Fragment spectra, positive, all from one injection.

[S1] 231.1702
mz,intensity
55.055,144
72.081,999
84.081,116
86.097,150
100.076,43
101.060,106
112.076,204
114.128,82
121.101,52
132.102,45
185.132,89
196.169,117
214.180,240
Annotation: Likely formula C11H22N2O3 ([M+H]+, ion C11H23N2O3+). Retention 2.7 min.
Annotated peaks: 55.055: C4H7+ loss of C7H16N2O3; 72.081: C4H10N+ loss of C7H13NO3; 84.081: C5H10N+ loss of C6H13NO3; 86.097: C5H12N+ loss of C6H11NO3; 100.076: C5H10NO+ loss of C6H13NO2; 101.060: C5H9O2+ loss of C6H14N2O; 112.076: C6H10NO+ loss of C5H13NO2; 114.128: C7H16N+ loss of C4H7NO3; 121.101: C9H13+ loss of C2H10N2O3; 132.102: C6H14NO2+ loss of C5H9NO
Structure candidates for C11H22N2O3 [M+H]+, most likely first: Valylleucine, CC(C)CC(NC(=O)C(N)C(C)C)C(=O)O (12%); ValylIsoleucine, CCC(C)C(NC(=O)C(N)C(C)C)C(=O)O (7%); not listed (81%)

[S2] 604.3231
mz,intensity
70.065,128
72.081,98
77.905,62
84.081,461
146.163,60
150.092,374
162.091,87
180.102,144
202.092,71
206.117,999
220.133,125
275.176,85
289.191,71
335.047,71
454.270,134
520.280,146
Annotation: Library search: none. Formula candidates: C31H46N3O9+ 0.09. Fragments with one fitting formula: 150.092 C9H12NO+, 84.081 C5H10N+, 72.081 C4H10N+, 70.065 C4H8N+. Possible markers: 84.081 (lysine or pipecolate immonium). Retention 2.8 min.

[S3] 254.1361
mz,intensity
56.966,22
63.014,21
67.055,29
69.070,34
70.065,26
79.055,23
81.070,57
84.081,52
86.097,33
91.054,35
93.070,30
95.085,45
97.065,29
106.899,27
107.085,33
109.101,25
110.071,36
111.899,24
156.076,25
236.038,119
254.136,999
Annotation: Likely formula C11H21NO4 ([M+Na]+, ion C11H21NNaO4+). This ion alone may not settle the call. Retention 2.6 min.
Annotated peaks: 67.055: C5H7+ loss of C6H14NNaO4; 69.070: C5H9+ loss of C6H12NNaO4; 70.065: C4H8N+ loss of C7H13NaO4; 79.055: C6H7+ loss of C5H14NNaO4; 81.070: C6H9+ loss of C5H12NNaO4; 84.081: C5H10N+ loss of C6H11NaO4; 86.097: C5H12N+ loss of C6H9NaO4; 91.054: C7H7+ loss of C4H14NNaO4; 93.070: C7H9+ loss of C4H12NNaO4; 95.085: C7H11+ loss of C4H10NNaO4; 97.065: C6H9O+ loss of C5H12NNaO3; 107.085: C8H11+ loss of C3H10NNaO4; 109.101: C8H13+ loss of C3H8NNaO4; 254.136: C11H21NNaO4+ (precursor)

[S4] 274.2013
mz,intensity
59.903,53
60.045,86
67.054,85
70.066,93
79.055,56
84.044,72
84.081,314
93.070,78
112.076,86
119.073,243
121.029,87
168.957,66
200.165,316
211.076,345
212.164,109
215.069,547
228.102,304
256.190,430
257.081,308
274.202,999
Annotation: Composition C14H28NO4+; not identified further. A better scan would help confirm this. Retention 2.6 min.
Annotated peaks: 60.045: C2H6NO+; 67.054: C5H7+; 70.066: C4H8N+; 84.044: C4H6NO+ loss of C10H22O3; 84.081: C5H10N+ loss of C9H18O4; 93.070: C7H9+ loss of C7H19NO4; 112.076: C6H10NO+ loss of C8H18O3; 119.073: C8H9N+•; 121.029: C7H5O2+ loss of C7H23NO2; 200.165: C11H22NO2+ loss of C3H6O2; 212.164: C12H22NO2+ loss of C2H6O2; 256.190: C14H26NO3+ loss of H2O; 274.202: C14H28NO4+ (precursor)

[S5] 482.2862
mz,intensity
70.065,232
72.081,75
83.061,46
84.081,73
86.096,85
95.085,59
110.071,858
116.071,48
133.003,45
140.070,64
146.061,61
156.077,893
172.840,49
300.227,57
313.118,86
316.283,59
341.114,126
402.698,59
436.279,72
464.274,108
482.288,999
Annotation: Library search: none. Formula candidates: C24H40N3O7+ 0.52. If right, neutral C24H39N3O7, [M+H]+. If C24H40N3O7+: fragments: 464.274 C24H38N3O6+, 436.279 C23H38N3O5+, 300.227 C15H30N3O3+, 156.077 C6H10N3O2+, 146.061 C9H8NO+, 140.070 C7H10NO2+, 116.071 C5H10NO2+, 110.071 C5H8N3+, 95.085 C7H11+, 86.096 C5H12N+, 84.081 C5H10N+, 83.061 C4H7N2+, 72.081 C4H10N+, 70.065 C4H8N+. Retention 2.9 min.

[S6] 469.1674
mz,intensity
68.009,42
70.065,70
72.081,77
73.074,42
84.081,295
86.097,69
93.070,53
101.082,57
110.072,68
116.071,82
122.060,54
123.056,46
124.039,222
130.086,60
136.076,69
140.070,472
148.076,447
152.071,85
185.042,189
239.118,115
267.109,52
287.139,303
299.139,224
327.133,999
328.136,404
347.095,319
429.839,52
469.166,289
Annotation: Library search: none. Formula: undetermined. Fragments with one fitting formula: 152.071 C8H10NO2+, 136.076 C8H10NO+, 130.086 C6H12NO2+, 124.039 C6H6NO2+, 122.060 C7H8NO+, 116.071 C5H10NO2+, 93.070 C7H9+, 86.097 C5H12N+, 84.081 C5H10N+, 72.081 C4H10N+, 70.065 C4H8N+. Possible markers: 84.081 (lysine or pipecolate immonium). Retention 2.9 min.

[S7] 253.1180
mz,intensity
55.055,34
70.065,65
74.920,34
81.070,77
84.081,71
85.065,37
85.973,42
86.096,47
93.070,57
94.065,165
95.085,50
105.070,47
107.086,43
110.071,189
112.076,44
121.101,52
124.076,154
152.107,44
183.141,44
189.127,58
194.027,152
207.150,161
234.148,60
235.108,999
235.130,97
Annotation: Likely formula C12H16N2O4 ([M+H]+, ion C12H17N2O4+). Retention 2.8 min.
Annotated peaks: 70.065: C4H8N+ loss of C8H9NO4; 81.070: C6H9+ loss of C6H8N2O4; 84.081: C5H10N+ loss of C7H7NO4; 86.096: C5H12N+ loss of C7H5NO4; 93.070: C7H9+ loss of C5H8N2O4; 94.065: C6H8N+ loss of C6H9NO4; 95.085: C7H11+ loss of C5H6N2O4; 105.070: C8H9+ loss of C4H8N2O4; 107.086: C8H11+ loss of C4H6N2O4; 121.101: C9H13+ loss of C3H4N2O4; 124.076: C7H10NO+ loss of C5H7NO3; 152.107: C9H14NO+ loss of C3H3NO3; 235.108: C12H15N2O3+ loss of H2O
Structure candidates for C12H16N2O4 [M+H]+, most likely first: 3-ethyl-2,5-pyrazinedipropanoic acid, CCc1nc(CCC(=O)O)cnc1CCC(=O)O (44%); Cc1nc(CCC(=O)O)c(C)nc1CCC(=O)O (7%); O=C(O)CCCc1cnc(CCCC(=O)O)cn1 (in silico) (4%); not listed (45%)

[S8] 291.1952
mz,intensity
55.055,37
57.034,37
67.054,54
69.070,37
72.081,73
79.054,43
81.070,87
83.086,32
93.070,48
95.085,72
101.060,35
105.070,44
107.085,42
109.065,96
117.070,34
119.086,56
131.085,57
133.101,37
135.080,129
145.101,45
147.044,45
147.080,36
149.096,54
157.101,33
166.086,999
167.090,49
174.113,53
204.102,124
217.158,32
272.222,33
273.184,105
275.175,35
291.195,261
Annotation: Composition C18H27O3+; not identified further. Some main peaks are unassigned, so the spectrum may be mixed. Retention 3.0 min.

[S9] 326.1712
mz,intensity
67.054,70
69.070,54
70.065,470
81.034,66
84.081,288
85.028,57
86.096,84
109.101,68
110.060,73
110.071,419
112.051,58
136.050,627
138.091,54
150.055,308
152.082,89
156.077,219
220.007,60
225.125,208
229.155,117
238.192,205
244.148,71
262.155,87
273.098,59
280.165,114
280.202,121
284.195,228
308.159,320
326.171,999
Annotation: Likely formula C15H23N3O5 ([M+H]+, ion C15H24N3O5+). Retention 2.6 min.
Annotated peaks: 67.054: C5H7+; 69.070: C5H9+; 70.065: C4H8N+; 81.034: C5H5O+; 84.081: C5H10N+; 85.028: C4H5O2+; 86.096: C5H12N+; 109.101: C8H13+; 110.060: C6H8NO+; 110.071: C5H8N3+; 112.051: C4H6N3O+; 136.050: C6H6N3O+ loss of C9H18O4; 138.091: C8H12NO+ loss of C7H12N2O4; 150.055: C8H8NO2+ loss of C7H16N2O3; 152.082: C7H10N3O+ loss of C8H14O4; 156.077: C6H10N3O2+ loss of C9H14O3; 229.155: C11H21N2O3+ loss of C4H3NO2; 238.192: C13H24N3O+ loss of C2O4; 262.155: C14H20N3O2+ loss of CH2O2 + H2O; 280.165: C14H22N3O3+ loss of CH2O2; 326.171: C15H24N3O5+ (precursor)
Structure candidates for C15H23N3O5 [M+H]+, most likely first: O=C(O)CCCCCCCC(=O)NC(Cc1cnc[nH]1)C(=O)O (in silico) (17%); not listed (83%)

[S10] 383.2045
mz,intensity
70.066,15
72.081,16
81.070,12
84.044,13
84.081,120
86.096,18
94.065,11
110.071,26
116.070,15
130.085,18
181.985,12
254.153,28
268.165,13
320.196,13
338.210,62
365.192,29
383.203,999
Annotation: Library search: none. Formula: undetermined. Fragments with one fitting formula: 116.070 C5H10NO2+, 110.071 C5H8N3+, 94.065 C6H8N+, 86.096 C5H12N+, 84.081 C5H10N+, 84.044 C4H6NO+, 81.070 C6H9+, 72.081 C4H10N+, 70.066 C4H8N+. Possible markers: 110.071 (histidine immonium), 86.096 (leucine or isoleucine immonium), 84.081 (lysine or pipecolate immonium). Retention 2.9 min.

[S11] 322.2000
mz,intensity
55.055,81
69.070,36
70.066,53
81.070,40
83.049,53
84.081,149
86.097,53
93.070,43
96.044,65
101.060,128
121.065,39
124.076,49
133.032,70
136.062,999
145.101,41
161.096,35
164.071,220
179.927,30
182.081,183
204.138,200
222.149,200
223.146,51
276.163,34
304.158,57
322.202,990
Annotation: Composition C18H28NO4+; not identified further. Retention 2.8 min.
Annotated peaks: 55.055: C4H7+; 70.066: C4H8N+; 81.070: C6H9+; 83.049: C5H7O+; 84.081: C5H10N+; 86.097: C5H12N+; 93.070: C7H9+; 96.044: C5H6NO+; 101.060: C5H9O2+; 124.076: C7H10NO+ loss of C11H18O3; 145.101: C11H13+ loss of C7H15NO4; 164.071: C9H10NO2+ loss of C9H18O2; 182.081: C9H12NO3+ loss of C9H16O; 204.138: C13H18NO+ loss of C5H10O3; 222.149: C13H20NO2+ loss of C5H8O2; 322.202: C18H28NO4+ (precursor)

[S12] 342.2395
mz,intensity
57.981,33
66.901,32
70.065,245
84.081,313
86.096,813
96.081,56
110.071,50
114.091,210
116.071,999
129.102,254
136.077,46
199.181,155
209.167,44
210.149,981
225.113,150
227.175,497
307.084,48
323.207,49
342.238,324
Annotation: Likely formula C17H31N3O4 ([M+H]+, ion C17H32N3O4+). Retention 2.6 min.
Annotated peaks: 70.065: C4H8N+; 84.081: C5H10N+; 86.096: C5H12N+; 96.081: C6H10N+; 110.071: C5H8N3+; 114.091: C6H12NO+; 116.071: C5H10NO2+; 129.102: C6H13N2O+; 199.181: C11H23N2O+ loss of C6H9NO3; 210.149: C12H20NO2+ loss of C5H12N2O2; 225.113: C12H17O4+ loss of C5H15N3; 227.175: C12H23N2O2+ loss of C5H9NO2; 342.238: C17H32N3O4+ (precursor)

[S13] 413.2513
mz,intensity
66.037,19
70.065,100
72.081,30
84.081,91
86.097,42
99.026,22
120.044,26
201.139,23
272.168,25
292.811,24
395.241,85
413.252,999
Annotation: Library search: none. Formula candidates: C21H34N4NaO3+ 0.09. Neutral losses: H2O to 395.241. Fragments with one fitting formula: 86.097 C5H12N+, 84.081 C5H10N+, 72.081 C4H10N+, 70.065 C4H8N+. Possible markers: 86.097 (leucine or isoleucine immonium), 84.081 (lysine or pipecolate immonium), 70.065 (proline immonium). Retention 3.0 min.

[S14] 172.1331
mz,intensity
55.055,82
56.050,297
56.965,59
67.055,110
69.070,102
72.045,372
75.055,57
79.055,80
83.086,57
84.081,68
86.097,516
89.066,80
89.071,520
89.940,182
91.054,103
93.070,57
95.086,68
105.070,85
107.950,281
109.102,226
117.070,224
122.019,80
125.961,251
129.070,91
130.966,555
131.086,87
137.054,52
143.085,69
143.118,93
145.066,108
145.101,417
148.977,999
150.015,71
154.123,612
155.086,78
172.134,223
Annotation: Ion formula probably C9H18NO2+. Some main peaks are unassigned, so the spectrum may be mixed. Retention 2.7 min.

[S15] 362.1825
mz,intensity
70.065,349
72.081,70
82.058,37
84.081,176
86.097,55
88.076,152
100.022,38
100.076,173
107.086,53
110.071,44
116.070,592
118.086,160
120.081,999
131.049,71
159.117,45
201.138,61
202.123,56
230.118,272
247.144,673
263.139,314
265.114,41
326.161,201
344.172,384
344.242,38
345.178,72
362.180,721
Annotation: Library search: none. Formula: undetermined. Neutral losses: H2O to 344.172, 2 H2O to 326.161. Fragments with one fitting formula: 120.081 C8H10N+, 118.086 C5H12NO2+, 116.070 C5H10NO2+, 107.086 C8H11+, 100.076 C5H10NO+, 88.076 C4H10NO+, 86.097 C5H12N+, 84.081 C5H10N+, 72.081 C4H10N+, 70.065 C4H8N+. Possible markers: 120.081 (phenylalanine immonium), 84.081 (lysine or pipecolate immonium), 70.065 (proline immonium). Retention 2.8 min.

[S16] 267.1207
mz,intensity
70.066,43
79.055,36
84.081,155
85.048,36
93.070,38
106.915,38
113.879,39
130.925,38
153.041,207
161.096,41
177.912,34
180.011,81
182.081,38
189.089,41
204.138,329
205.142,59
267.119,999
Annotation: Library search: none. Formula: undetermined. Fragments with one fitting formula: 93.070 C7H9+, 84.081 C5H10N+, 79.055 C6H7+, 70.066 C4H8N+. Possible markers: 84.081 (lysine or pipecolate immonium). Retention 2.5 min.

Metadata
Source: Mus musculus
MS platform: Q Exactive
Study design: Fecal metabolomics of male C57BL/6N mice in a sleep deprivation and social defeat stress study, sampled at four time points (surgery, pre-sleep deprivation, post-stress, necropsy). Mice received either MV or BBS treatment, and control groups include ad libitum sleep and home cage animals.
This injection: time: post stress; method: C18 reverse phase, positive mode, Q Exactive; strain: C57BL/6N; latitude and longitude as deposited: 42.06 N, 87.67 W; extract: methanol-water (1:1); sleep: sleep deprivation; material: stool; treatment: MV
Data set: ONR Primary - Stool
